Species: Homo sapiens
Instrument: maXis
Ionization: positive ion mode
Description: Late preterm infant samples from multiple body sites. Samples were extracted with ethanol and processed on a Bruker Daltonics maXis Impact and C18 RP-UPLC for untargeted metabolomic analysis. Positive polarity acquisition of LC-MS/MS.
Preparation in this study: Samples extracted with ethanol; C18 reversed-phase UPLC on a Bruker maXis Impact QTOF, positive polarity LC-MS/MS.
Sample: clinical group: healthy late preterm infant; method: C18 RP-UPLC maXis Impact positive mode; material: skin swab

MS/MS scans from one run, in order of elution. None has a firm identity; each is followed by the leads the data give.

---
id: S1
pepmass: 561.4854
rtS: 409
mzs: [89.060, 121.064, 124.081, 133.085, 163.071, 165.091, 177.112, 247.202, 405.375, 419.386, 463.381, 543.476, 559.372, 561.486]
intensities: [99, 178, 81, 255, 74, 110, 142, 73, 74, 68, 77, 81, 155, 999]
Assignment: Ion formula C36H65O4+; adduct and structure open. This scan alone may not settle the call. (p = 0.94).
Peaks:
  121.064: C8H9O+
  165.091: C10H13O2+
  405.375: C27H49O2+
  419.386: C28H51O2+
  463.381: C29H51O4+
  543.476: C36H63O3+
  561.486: C36H65O4+ (precursor)

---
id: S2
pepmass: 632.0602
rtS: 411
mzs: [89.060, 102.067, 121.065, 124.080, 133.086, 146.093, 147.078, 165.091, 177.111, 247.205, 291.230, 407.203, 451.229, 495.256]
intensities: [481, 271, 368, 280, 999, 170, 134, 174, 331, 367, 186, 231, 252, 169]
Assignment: Low-mass fragments fit 89.060 C4H9O2+. Commonly read as 89.060 (polyethylene glycol unit), though other structures fit. No formula scored well. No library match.

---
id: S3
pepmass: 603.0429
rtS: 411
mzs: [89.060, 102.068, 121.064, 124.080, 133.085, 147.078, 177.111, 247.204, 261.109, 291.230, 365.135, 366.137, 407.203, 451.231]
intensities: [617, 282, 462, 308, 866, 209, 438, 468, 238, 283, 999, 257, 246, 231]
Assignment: Low-mass fragments fit 89.060 C4H9O2+. Commonly read as 89.060 (polyethylene glycol unit), though other structures fit. No formula scored well. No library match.

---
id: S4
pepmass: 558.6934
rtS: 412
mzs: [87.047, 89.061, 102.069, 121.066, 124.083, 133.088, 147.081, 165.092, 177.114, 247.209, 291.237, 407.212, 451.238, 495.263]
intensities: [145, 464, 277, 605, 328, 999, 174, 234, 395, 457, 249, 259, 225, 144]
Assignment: Low-mass fragments fit 89.061 C4H9O2+. Commonly read as 89.061 (polyethylene glycol unit), though other structures fit. No formula scored well. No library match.

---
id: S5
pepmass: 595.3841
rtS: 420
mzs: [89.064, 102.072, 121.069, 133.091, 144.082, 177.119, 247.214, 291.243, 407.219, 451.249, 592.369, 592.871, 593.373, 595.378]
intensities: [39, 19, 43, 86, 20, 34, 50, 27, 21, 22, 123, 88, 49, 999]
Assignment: Ion formula probably C31H56NaO9+. This scan alone may not settle the call.

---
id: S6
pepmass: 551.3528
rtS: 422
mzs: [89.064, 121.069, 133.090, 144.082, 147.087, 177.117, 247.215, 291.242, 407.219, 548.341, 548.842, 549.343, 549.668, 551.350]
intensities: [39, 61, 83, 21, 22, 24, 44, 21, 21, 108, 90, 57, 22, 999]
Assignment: Ion formula probably C29H52NaO8+. Another ion of the same compound would help confirm this.

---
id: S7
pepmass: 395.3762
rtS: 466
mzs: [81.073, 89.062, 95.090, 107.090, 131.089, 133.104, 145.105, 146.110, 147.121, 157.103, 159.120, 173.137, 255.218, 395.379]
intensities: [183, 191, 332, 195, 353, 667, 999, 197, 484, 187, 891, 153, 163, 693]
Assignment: No formula scored well. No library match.

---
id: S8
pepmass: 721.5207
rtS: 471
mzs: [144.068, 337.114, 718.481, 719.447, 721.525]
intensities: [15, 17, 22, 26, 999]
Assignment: Ion formula probably C40H74NaO9+. Another ion of the same compound would help confirm this.

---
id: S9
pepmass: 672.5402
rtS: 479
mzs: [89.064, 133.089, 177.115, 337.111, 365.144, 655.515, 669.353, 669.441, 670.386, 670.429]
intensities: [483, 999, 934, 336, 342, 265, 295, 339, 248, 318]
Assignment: Ion formula probably C38H74NO8+. This scan alone may not settle the call.

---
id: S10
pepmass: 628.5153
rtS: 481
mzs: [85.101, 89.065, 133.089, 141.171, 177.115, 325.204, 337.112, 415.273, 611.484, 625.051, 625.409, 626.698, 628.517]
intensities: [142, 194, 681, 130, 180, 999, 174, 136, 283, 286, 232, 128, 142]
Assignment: Mass differences fit NH3 to 611.484. Low-mass fragments fit 85.101 C6H13+. Ranked ion formulas (unconfirmed): C36H70NO7+ (score 0.24, explains 64%). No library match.

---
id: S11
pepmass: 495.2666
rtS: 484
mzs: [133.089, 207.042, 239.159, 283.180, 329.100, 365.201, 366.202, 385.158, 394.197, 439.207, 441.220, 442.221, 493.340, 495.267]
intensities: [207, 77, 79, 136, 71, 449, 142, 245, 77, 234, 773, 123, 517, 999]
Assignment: C30H40O4P+; most likely C30H39O4P as [M+H]+. No structure assigned. This scan alone may not settle the call. (p = 0.78).
Peaks:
  385.158: C22H26O4P+
  439.207: C26H32O4P+
  441.220: C26H34O4P+
  495.267: C30H40O4P+ (precursor)
Structure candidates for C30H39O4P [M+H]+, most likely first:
  tris(4-tert-butylphenyl) phosphate, CC(C)(C)c1ccc(OP(=O)(Oc2ccc(C(C)(C)C)cc2)Oc2ccc(C(C)(C)C)cc2)cc1 (33%)
  tris[4-(2-methylpropyl)phenyl] phosphate, CC(C)Cc1ccc(OP(=O)(Oc2ccc(CC(C)C)cc2)Oc2ccc(CC(C)C)cc2)cc1 (10%)
  not listed (57%)

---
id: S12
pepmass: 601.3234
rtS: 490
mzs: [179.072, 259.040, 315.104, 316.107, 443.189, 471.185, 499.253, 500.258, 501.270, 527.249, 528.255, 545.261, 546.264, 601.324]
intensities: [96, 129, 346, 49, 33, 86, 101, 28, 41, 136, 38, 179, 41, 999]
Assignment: Mass differences fit C4H8 to 545.261. Ranked ion formulas (unconfirmed): C30H49O12+ (score 0.24, explains 97%). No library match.

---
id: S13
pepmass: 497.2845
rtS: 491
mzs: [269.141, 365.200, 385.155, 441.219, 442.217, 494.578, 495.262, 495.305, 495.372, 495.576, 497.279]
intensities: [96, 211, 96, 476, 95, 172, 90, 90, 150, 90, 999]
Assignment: C28H43NaO4P+; most likely C28H43O4P as [M+Na]+. No structure assigned. Likely class: Organic phosphoric acids and derivatives. Another ion of the same compound would help confirm this. (p = 0.87).
Peaks:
  385.155: C20H27NaO4P+
  441.219: C24H35NaO4P+
  497.279: C28H43NaO4P+ (precursor)

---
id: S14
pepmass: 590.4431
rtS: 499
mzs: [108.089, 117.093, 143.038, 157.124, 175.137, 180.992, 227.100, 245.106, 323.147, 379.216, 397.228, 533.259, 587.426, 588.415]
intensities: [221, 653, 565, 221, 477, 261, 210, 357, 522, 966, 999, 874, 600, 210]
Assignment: Low-mass fragments fit 157.124 C9H17O2+, 117.093 C6H13O2+. No formula scored well. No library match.

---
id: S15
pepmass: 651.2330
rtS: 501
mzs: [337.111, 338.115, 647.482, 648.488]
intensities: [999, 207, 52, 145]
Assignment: Ranked ion formulas (unconfirmed): C31H39O15+ (score 0.09, explains 67%). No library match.

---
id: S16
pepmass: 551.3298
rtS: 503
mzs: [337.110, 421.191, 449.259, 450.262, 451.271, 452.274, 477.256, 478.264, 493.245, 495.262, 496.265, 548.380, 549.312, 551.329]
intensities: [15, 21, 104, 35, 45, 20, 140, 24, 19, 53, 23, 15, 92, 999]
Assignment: Ion formula probably C33H44FN2O4+. This scan alone may not settle the call. (p = 0.73).
Peaks:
  421.191: C25H26FN2O3+
  477.256: C29H34FN2O3+
  493.245: C29H34FN2O4+
  495.262: C29H36FN2O4+
  551.329: C33H44FN2O4+ (precursor)
Structure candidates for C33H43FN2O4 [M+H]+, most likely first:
  Cc1nc2c(cc(C3CCC(C)(C)CC3)n2C)c(-c2cc(F)c3c(c2C)CCCO3)c1C(OC(C)(C)C)C(=O)O (27%)
  not listed (73%)

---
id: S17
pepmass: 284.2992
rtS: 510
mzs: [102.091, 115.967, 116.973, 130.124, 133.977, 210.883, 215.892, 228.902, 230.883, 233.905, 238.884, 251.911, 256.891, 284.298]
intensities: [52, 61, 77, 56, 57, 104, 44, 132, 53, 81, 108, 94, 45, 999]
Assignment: Likely inorganic or metal-containing ion. This scan alone may not settle the call. (p = 0.78)

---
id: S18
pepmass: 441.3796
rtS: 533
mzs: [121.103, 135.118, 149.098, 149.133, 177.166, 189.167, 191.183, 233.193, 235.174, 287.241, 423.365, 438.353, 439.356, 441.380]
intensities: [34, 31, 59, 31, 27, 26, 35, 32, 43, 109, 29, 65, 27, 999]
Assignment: Low-mass fragments fit 135.118 C10H15+. No formula scored well. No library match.

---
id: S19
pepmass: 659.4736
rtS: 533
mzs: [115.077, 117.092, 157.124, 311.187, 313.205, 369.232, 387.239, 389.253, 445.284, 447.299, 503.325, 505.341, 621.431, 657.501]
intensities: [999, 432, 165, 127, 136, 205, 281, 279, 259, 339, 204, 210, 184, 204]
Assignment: Low-mass fragments fit 157.124 C9H17O2+. Ranked ion formulas (unconfirmed): C36H67O10+ (score 0.18, explains 88%). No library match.

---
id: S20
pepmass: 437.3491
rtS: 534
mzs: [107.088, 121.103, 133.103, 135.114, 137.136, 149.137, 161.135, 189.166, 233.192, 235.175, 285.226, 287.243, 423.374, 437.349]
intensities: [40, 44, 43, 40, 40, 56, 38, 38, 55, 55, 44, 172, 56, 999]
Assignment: Low-mass fragments fit 107.088 C8H11+. No formula scored well. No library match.

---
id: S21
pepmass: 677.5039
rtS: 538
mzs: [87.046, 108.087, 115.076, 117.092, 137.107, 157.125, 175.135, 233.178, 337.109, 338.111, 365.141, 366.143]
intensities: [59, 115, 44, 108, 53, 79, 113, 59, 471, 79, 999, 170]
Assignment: Ion formula probably C37H70N2NaO7+. This scan alone may not settle the call.

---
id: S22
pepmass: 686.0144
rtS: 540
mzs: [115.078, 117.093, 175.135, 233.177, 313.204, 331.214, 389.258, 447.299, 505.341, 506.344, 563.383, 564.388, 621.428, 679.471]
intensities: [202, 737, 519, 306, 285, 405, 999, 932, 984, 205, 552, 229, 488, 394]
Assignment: No formula scored well. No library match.

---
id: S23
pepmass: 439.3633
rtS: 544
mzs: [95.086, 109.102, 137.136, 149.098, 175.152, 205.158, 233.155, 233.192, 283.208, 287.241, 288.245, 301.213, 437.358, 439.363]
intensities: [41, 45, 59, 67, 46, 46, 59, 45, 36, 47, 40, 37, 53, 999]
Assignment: C30H47O2+; most likely C30H46O2 as [M+H]+. No structure assigned. Likely class: Prenol lipids. This scan alone may not settle the call. (p = 0.86).
Peaks:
  95.086: C7H11+
  109.102: C8H13+
  149.098: C10H13O+
  205.158: C14H21O+
  233.155: C15H21O2+
  233.192: C16H25O+
  283.208: C20H27O+
  287.241: C20H31O+
  301.213: C20H29O2+
Structure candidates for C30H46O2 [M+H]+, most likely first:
  Olean-12-ene-3,11-dione, CC1(C)CCC2(C)CCC3(C)C(=CC(=O)C4C5(C)CCC(=O)C(C)(C)C5CCC43C)C2C1 (21%)
  CC1CCC2(C)CCC3(C)C(=CC(=O)C4C5(C)CCC(=O)C(C)(C)C5CCC43C)C2C1C (12%)
  CC1(CO)CCC2(C)CCC3(C)C(=CC(=O)C4C5(C)CC=CC(C)(C)C5CCC43C)C2C1 (9%)
  not listed (58%)

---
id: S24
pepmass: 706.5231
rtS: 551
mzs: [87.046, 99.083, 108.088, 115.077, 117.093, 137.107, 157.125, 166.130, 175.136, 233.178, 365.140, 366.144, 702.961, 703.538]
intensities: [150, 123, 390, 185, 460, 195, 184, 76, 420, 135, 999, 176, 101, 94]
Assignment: Ion formula probably C41H73NO6P+. Another ion of the same compound would help confirm this.

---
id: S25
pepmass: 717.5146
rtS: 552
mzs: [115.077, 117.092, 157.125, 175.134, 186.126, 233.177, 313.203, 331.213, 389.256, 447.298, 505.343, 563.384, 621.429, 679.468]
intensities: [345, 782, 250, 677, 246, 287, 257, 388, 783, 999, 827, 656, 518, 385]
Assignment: Low-mass fragments fit 115.077 C6H11O2+. No formula scored well. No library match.

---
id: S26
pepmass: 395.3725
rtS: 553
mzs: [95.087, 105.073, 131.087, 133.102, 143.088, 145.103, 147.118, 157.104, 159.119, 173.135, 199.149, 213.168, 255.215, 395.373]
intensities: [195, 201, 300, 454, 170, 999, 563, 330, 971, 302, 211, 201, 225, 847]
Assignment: Ion formula probably C29H47+. This scan alone may not settle the call. (p = 0.80).
Peaks:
  95.087: C7H11+
  131.087: C10H11+
  133.102: C10H13+
  145.103: C11H13+
  147.118: C11H15+
  159.119: C12H15+
  173.135: C13H17+
  199.149: C15H19+
Structure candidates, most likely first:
  Ikshusterol, CCC(CCC(C)C1CCC2C3C(O)C=C4CC(O)CCC4(C)C3CCC12C)C(C)C as [M+H-2H2O]+ (13%)
  Stigmast-4-ene-3,6-diol, CCC(CCC(C)C1CCC2C3CC(O)C4=CC(O)CCC4(C)C3CCC12C)C(C)C as [M+H-2H2O]+ (3%)
  CCC(CCC(C)C1CCC2C3C=CC4=CC=CCC4(C)C3CCC12C)C(C)C as [M+H]+ (3%)
  not listed (81%)

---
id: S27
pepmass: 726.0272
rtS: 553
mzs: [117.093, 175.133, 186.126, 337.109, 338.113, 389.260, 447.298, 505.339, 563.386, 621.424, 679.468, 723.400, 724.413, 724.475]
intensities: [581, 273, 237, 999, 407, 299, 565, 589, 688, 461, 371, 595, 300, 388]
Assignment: Low-mass fragments fit 117.093 C6H13O2+. No formula scored well. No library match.

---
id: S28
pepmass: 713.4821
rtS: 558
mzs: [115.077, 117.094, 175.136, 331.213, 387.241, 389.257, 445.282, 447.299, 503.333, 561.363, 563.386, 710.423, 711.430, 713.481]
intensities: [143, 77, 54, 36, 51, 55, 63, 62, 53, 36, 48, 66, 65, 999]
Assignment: No formula scored well. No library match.

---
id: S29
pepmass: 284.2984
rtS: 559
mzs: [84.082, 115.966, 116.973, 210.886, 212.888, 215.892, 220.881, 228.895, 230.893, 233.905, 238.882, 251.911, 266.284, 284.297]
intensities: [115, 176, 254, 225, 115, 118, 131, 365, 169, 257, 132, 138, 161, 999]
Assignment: Likely inorganic or metal-containing ion. (p = 0.80)
